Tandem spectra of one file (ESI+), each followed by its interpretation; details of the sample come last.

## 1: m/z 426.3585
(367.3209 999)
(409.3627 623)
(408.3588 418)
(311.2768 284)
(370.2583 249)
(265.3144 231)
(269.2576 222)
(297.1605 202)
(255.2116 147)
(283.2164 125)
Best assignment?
Tentative composition C25H48NO4+. It comes off at 19.5 min.

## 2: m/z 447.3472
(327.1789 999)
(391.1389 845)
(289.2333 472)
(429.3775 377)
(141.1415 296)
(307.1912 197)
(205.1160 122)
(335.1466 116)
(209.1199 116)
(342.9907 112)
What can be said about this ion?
Tentative composition C28H47O4+. Much of the strong signal is not assigned to this ion. It comes off at 15.9 min.

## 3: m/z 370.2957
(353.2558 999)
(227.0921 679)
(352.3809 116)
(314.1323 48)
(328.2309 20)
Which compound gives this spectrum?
Tentative composition C21H40NO4+. It comes off at 16.2 min.

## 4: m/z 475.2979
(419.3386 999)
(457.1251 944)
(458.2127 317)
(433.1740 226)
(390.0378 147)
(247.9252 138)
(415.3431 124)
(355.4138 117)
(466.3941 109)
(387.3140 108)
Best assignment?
Tentative composition C28H44O4P+. A better scan would help confirm this. Much of the strong signal is not assigned to this ion. It comes off at 17.1 min.

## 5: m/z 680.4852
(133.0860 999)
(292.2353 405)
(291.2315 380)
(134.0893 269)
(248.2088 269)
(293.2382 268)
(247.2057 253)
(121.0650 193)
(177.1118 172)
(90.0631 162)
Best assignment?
Low-mass fragments fit 133.0860 C6H13O3+, 121.0650 C8H9O+. It comes off at 14.3 min.

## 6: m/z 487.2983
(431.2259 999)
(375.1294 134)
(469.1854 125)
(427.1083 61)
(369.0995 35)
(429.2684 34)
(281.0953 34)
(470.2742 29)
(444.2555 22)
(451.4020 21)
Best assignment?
The ion is C29H44O4P+. A better scan would help confirm this. Much of the strong signal is not assigned to this ion. It comes off at 18.6 min.

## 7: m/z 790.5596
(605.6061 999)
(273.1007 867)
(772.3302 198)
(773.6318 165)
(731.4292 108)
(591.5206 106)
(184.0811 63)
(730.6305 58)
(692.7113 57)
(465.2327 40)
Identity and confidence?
Tentative composition C42H81NO10P+. A better scan would help confirm this. It comes off at 18.8 min.

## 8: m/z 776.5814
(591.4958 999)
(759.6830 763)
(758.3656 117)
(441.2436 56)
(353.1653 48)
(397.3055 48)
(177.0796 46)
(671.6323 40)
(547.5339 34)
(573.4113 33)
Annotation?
Tentative composition C42H83NO9P+. A better scan would help confirm this. (p = 0.72). It comes off at 14.9 min.
Peak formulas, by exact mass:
- 591.4958: C37H67O5+

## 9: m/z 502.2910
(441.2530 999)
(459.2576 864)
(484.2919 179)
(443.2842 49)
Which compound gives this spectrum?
Tentative composition C23H46NNaO7P+. A better scan would help confirm this. Much of the strong signal is not assigned to this ion. It comes off at 19.0 min.

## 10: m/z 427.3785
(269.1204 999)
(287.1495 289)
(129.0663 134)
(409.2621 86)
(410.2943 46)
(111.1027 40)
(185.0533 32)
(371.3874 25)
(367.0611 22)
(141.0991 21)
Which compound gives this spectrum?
The ion is C26H51O4+. A better scan would help confirm this. Much of the strong signal is not assigned to this ion. It comes off at 15.8 min.

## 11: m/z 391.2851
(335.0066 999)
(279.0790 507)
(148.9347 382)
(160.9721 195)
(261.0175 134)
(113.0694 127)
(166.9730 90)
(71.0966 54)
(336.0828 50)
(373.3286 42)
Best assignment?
Tentative composition C24H39O4+. A better scan would help confirm this. Much of the strong signal is not assigned to this ion. It comes off at 13.8 min.

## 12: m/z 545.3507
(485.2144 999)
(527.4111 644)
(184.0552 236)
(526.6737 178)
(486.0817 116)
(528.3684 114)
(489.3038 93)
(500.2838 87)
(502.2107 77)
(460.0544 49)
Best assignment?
Tentative composition C31H50N2O4P+. This ion alone may not settle the call. Much of the strong signal is not assigned to this ion. It comes off at 15.1 min.

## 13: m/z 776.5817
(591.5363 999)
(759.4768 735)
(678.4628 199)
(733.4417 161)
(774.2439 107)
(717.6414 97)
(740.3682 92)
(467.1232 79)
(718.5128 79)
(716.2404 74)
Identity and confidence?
Tentative composition C42H83NO9P+. A better scan would help confirm this. It comes off at 16.0 min.

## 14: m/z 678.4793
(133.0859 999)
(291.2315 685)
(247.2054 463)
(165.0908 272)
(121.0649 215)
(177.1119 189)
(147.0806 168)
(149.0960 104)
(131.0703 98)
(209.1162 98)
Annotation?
Tentatively CCCCCCCCCc1ccc(OCCOCCOCCOCCOCCOCCOCCOCCOCCOCCO)cc1 or a related isomer (C35H64O11, [M+NH4]+). (p = 0.53). It comes off at 15.0 min.
Peak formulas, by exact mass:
- 291.2315: C19H31O2+
- 247.2054: C17H27O+
- 177.1119: C8H17O4+
- 165.0908: C10H13O2+
- 149.0960: C10H13O+
- 147.0806: C10H11O+
- 133.0859: C6H13O3+
- 131.0703: C6H11O3+
- 121.0649: C8H9O+
Chance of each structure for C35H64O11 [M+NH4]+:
- 27% CCCCCCCCCc1ccc(OCCOCCOCCOCCOCCOCCOCCOCCOCCOCCO)cc1
- 6% CC(C)CC(C)CC(C)c1ccc(OCCOCCOCCOCCOCCOCCOCCOCCOCCOCCO)cc1
- 6% CCC(C)CCC(CC)c1ccc(OCCOCCOCCOCCOCCOCCOCCOCCOCCOCCO)cc1
- 4% CCCCCCC(C)(C)c1ccc(OCCOCCOCCOCCOCCOCCOCCOCCOCCOCCO)cc1
- 3% CC(C)CCCCCCc1ccc(OCCOCCOCCOCCOCCOCCOCCOCCOCCOCCO)cc1
- 54% something else

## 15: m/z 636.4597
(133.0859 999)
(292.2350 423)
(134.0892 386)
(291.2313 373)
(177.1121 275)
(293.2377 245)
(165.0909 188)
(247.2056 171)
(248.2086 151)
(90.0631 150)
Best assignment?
Tentatively Nonoxynol-9, CCCCCCCCCc1ccc(OCCOCCOCCOCCOCCOCCOCCOCCOCCO)cc1 or a related isomer (C33H60O10, [M+NH4]+). The selected precursor is its M+2 isotope peak. (p = 0.56). It comes off at 14.7 min.

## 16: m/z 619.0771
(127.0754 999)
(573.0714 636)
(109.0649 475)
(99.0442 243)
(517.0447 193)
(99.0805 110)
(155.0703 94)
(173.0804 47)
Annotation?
Precursor loses CH2O2 to 573.0714. Formula candidates: C23H23O20+ 0.87; C23H28BrN2O13+ 0.09. The first would be C23H22O20 as [M+H]+. If C23H23O20+: peaks explained: 573.0714 C22H21O18+, 517.0447 C19H17O17+, 173.0804 C8H13O4+, 155.0703 C8H11O3+, 127.0754 C7H11O2+, 109.0649 C7H9O+, 99.0805 C6H11O+, 99.0442 C5H7O2+. It comes off at 17.3 min.

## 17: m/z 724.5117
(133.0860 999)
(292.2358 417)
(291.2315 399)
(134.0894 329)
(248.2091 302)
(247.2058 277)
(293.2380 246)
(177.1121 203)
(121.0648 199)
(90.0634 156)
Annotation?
Low-mass fragments fit 133.0860 C6H13O3+, 121.0648 C8H9O+. It comes off at 14.1 min.

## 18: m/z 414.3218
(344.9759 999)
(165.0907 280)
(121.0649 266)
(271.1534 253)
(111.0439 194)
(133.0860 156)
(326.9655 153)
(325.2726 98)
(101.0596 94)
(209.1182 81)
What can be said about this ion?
Tentative composition C23H44NO5+. This ion alone may not settle the call. It comes off at 15.7 min.

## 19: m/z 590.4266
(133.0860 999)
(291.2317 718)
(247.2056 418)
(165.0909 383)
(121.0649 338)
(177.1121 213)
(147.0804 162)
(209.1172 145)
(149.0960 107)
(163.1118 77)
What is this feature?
Tentatively CCCCCCCCCc1ccc(OCCOCCOCCOCCOCCOCCOCCOCCO)cc1 or a related isomer (C31H56O9, [M+NH4]+). (p = 0.52). It comes off at 15.5 min.
Peak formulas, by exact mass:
- 291.2317: C19H31O2+
- 247.2056: C17H27O+
- 209.1172: C12H17O3+
- 165.0909: C10H13O2+
- 163.1118: C11H15O+
- 149.0960: C10H13O+
- 147.0804: C10H11O+
- 121.0649: C8H9O+
Chance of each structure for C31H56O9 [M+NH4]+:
- 32% CCCCCCCCCc1ccc(OCCOCCOCCOCCOCCOCCOCCOCCO)cc1
- 6% CCCCCCC(C)(C)c1ccc(OCCOCCOCCOCCOCCOCCOCCOCCO)cc1
- 4% CCC(C)CCC(CC)c1ccc(OCCOCCOCCOCCOCCOCCOCCOCCO)cc1
- 4% CCCCC(CCCC)c1ccc(OCCOCCOCCOCCOCCOCCOCCOCCO)cc1
- 3% CCCCCC(C)(CC)c1ccc(OCCOCCOCCOCCOCCOCCOCCOCCO)cc1
- 51% something else

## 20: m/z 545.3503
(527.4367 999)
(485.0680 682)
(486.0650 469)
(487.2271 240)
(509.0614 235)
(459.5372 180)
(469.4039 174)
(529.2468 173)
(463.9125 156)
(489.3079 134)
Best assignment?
Tentative composition C31H50N2O4P+. This ion alone may not settle the call. Much of the strong signal is not assigned to this ion. It comes off at 16.2 min.

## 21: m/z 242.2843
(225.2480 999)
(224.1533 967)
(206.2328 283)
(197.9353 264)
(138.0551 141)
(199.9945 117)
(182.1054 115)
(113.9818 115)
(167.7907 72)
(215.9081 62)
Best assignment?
The ion is C16H36N+. Much of the strong signal is not assigned to this ion. It comes off at 16.5 min.

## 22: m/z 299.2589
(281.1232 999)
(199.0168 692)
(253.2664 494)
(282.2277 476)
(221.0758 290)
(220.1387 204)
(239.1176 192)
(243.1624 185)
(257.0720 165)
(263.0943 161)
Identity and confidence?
Tentative composition C18H35O3+. A better scan would help confirm this. Much of the strong signal is not assigned to this ion. It comes off at 14.0 min.

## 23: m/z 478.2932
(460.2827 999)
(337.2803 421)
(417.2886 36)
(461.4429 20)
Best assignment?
A weak lead: LPE 18:2, C23H44NO7P, [M+H]+. (p = 0.55). It comes off at 15.6 min.
Peak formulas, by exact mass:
- 460.2827: C23H43NO6P+ (H2O lost)

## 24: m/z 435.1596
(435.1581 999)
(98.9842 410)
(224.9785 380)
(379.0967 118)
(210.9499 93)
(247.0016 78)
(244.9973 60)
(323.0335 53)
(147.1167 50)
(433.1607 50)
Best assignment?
Precursor loses C4H8 to 379.0967. Low-mass fragments fit 147.1167 C11H15+. It comes off at 19.2 min.

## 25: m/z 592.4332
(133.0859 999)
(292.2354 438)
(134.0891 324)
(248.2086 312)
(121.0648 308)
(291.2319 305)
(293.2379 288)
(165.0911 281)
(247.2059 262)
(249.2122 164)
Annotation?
Low-mass fragments fit 133.0859 C6H13O3+, 121.0648 C8H9O+. It comes off at 14.9 min.

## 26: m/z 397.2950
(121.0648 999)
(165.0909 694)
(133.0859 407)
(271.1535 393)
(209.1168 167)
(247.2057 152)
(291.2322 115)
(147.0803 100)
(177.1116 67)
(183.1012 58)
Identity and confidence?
Tentatively nonoxynol 4, CCCCCCCCCc1ccc(OCCOCCOCCOCCO)cc1 or a related isomer (C23H40O5, [M+H]+). (p = 0.50). It comes off at 15.9 min.
Peak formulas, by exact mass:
- 291.2322: C19H31O2+
- 271.1535: C14H23O5+
- 247.2057: C17H27O+
- 209.1168: C12H17O3+
- 183.1012: C10H15O3+
- 165.0909: C10H13O2+
- 147.0803: C10H11O+
- 121.0648: C8H9O+
Chance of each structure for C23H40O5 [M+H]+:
- 6% nonoxynol 4, CCCCCCCCCc1ccc(OCCOCCOCCOCCO)cc1
- 6% CCCCCCC(C)(C)c1ccc(OCCOCCOCCOCCO)cc1
- 88% something else

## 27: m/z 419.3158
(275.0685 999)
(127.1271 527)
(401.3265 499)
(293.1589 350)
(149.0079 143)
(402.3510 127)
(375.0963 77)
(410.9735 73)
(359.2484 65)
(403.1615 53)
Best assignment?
Tentative composition C26H43O4+. A better scan would help confirm this. It comes off at 15.8 min.

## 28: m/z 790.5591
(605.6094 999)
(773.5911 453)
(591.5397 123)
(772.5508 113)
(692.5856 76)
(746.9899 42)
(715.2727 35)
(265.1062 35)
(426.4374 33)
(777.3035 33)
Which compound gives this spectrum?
Tentative composition C42H81NO10P+. (p = 0.55). It comes off at 15.7 min.
Peak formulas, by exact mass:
- 772.5508: C42H79NO9P+ (H2O lost)
- 692.5856: C42H78NO6+ (H3PO4 lost)
- 591.5397: C41H69NO+•

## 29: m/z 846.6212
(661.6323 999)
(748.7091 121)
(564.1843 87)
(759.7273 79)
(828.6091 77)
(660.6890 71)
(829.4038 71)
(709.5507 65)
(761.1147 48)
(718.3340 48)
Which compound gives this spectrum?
Tentative composition C46H89NO10P+. A better scan would help confirm this. It comes off at 15.7 min.

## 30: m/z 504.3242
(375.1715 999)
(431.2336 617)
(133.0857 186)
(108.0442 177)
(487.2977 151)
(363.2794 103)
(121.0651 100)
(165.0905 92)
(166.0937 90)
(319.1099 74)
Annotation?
Tentative composition C29H47NO4P+. (p = 0.59). It comes off at 15.3 min.
Peak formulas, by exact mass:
- 487.2977: C29H44O4P+ (NH3 lost)
- 431.2336: C25H36O4P+ (C4H11N lost)
- 375.1715: C21H28O4P+
- 319.1099: C17H20O4P+
- 121.0651: C8H9O+
Chance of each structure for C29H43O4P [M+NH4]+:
- 36% CC(C)(C)c1cc2c(c(C(C)(C)C)c1)OP(=O)(O)Oc1c(cc(C(C)(C)C)cc1C(C)(C)C)C2
- 64% something else

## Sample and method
Organism: Homo sapiens
Mass spectrometer: LTQ Orbitrap Velos
Study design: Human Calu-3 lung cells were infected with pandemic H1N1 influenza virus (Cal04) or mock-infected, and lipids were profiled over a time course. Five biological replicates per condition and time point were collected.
Treatment: mock infection
Material: cultured lung cells, lipid extract
Extract: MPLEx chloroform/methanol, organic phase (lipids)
Strain: Calu-3
Method: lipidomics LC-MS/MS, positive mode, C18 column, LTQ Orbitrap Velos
Time: 12 h
Project: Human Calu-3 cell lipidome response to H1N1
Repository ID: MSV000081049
